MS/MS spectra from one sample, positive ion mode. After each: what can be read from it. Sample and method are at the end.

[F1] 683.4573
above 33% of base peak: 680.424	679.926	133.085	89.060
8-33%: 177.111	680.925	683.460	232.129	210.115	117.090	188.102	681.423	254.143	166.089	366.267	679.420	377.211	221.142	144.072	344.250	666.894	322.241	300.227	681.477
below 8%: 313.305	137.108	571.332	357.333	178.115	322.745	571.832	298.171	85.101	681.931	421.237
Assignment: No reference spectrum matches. Formula: undetermined. Small ions: 137.108 C8H13N2+, 89.060 C4H9O2+, 85.101 C6H13+. Commonly read as 89.060 (polyethylene glycol unit), though other structures fit. Eluted at 7.4 min.

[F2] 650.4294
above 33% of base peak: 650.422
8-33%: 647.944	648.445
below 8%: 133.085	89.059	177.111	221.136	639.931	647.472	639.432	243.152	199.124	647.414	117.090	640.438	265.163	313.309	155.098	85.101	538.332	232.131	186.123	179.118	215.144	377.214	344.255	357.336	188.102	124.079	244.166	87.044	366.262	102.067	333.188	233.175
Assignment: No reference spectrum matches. Formula: undetermined. Small ions: 89.059 C4H9O2+, 87.044 C4H7O2+, 85.101 C6H13+. Commonly read as 89.059 (polyethylene glycol unit), though other structures fit. Eluted at 7.4 min.

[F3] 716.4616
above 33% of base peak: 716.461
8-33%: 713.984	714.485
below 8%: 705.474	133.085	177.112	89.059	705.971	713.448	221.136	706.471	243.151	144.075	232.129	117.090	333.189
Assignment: Ion formula probably C34H70NO12S+. A better scan would help confirm this. Eluted at 7.4 min.

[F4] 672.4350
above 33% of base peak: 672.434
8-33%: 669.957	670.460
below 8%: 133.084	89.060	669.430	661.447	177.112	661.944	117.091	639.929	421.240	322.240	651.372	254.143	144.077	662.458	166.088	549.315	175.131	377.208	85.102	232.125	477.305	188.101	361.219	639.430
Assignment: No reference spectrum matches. Formula: undetermined. Small ions: 117.091 C6H13O2+, 89.060 C4H9O2+. Eluted at 7.4 min.

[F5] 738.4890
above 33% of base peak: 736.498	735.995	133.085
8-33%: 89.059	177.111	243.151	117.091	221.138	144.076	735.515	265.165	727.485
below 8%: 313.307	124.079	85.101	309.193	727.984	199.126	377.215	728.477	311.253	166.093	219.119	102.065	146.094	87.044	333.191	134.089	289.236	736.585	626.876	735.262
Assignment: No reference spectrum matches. Formula: undetermined. Small ions: 144.076 C5H10N3O2+, 117.091 C6H13O2+, 89.059 C4H9O2+, 85.101 C6H13+. Commonly read as 89.059 (polyethylene glycol unit), though other structures fit. Eluted at 7.3 min.

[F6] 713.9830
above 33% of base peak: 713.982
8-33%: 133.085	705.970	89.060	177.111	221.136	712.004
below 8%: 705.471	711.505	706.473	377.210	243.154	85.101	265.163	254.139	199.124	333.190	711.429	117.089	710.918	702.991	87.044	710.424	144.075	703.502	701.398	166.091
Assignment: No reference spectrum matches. Formula: undetermined. Small ions: 89.060 C4H9O2+, 87.044 C4H7O2+, 85.101 C6H13+. Commonly read as 89.060 (polyethylene glycol unit), though other structures fit. Eluted at 7.3 min.

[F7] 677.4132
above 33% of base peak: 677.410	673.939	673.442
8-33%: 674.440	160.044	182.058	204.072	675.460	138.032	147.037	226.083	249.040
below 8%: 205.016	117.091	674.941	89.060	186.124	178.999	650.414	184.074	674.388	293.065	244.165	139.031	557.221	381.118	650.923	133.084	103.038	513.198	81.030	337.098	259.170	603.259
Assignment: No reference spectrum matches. Formula: undetermined. Small ions: 117.091 C6H13O2+, 89.060 C4H9O2+. Eluted at 7.4 min.

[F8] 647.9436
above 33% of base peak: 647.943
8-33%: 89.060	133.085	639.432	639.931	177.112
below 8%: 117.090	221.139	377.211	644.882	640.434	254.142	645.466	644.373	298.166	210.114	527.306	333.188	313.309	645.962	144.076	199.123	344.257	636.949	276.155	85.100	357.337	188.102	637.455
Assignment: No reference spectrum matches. Formula: undetermined. Small ions: 144.076 C5H10N3O2+, 89.060 C4H9O2+, 85.100 C6H13+. Commonly read as 89.060 (polyethylene glycol unit), though other structures fit. Eluted at 7.4 min.

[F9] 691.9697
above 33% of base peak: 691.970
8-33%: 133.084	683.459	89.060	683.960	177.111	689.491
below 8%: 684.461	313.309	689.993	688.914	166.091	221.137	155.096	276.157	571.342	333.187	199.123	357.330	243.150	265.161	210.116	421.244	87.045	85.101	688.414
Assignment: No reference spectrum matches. Formula: undetermined. Small ions: 89.060 C4H9O2+, 85.101 C6H13+. Commonly read as 89.060 (polyethylene glycol unit), though other structures fit. Eluted at 7.4 min.

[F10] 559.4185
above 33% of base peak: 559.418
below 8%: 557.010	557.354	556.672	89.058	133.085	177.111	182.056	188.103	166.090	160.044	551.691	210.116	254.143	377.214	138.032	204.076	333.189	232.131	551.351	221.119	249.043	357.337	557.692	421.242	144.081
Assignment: Ion formula probably C29H60NaO8+. A better scan would help confirm this. Eluted at 7.3 min.

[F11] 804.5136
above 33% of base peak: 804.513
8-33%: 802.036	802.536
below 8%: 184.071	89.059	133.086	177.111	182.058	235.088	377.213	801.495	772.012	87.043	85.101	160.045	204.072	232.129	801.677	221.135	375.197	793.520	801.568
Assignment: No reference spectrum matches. Formula: undetermined. Small ions: 133.086 C6H13O3+, 89.059 C4H9O2+. Commonly read as 133.086 (polyethylene glycol unit), 89.059 (polyethylene glycol unit), though other structures fit. Eluted at 7.3 min.

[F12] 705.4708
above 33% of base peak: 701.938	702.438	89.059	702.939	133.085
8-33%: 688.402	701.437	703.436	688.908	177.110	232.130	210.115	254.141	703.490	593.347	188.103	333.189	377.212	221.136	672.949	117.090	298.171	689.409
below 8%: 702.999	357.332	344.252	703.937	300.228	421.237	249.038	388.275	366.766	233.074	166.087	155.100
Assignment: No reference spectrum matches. Formula: undetermined. Small ions: 166.087 C9H12NO2+, 89.059 C4H9O2+. Commonly read as 89.059 (polyethylene glycol unit), though other structures fit. Eluted at 7.4 min.

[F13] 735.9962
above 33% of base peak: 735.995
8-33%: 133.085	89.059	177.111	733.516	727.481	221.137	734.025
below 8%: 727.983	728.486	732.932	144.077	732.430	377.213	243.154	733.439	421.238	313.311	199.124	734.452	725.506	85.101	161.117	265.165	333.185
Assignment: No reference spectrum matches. Formula: undetermined. Small ions: 161.117 C8H17O3+, 89.059 C4H9O2+, 85.101 C6H13+. Commonly read as 89.059 (polyethylene glycol unit), though other structures fit. Eluted at 7.3 min.

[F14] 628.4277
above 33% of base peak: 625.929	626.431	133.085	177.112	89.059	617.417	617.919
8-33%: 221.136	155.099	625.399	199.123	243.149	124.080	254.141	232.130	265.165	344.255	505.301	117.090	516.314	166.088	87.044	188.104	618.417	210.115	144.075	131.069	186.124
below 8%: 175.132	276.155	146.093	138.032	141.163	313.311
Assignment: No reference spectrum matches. Formula: undetermined. Small ions: 141.163 C10H21+, 89.059 C4H9O2+, 87.044 C4H7O2+. Commonly read as 89.059 (polyethylene glycol unit), though other structures fit. Eluted at 7.4 min.

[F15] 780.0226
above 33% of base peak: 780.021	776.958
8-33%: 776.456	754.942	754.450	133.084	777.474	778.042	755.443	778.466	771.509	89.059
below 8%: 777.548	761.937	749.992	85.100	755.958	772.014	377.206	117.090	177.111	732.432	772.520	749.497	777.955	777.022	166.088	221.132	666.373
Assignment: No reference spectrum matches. Formula: undetermined. Small ions: 89.059 C4H9O2+, 85.100 C6H13+. Commonly read as 89.059 (polyethylene glycol unit), though other structures fit. Eluted at 7.3 min.

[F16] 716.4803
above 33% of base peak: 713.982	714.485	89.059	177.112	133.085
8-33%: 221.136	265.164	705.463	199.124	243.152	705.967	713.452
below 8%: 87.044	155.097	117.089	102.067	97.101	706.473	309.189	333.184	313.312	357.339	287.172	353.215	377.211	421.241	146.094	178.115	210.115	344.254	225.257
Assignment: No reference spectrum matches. Formula: undetermined. Small ions: 97.101 C7H13+, 89.059 C4H9O2+, 87.044 C4H7O2+. Commonly read as 89.059 (polyethylene glycol unit), though other structures fit. Eluted at 7.3 min.
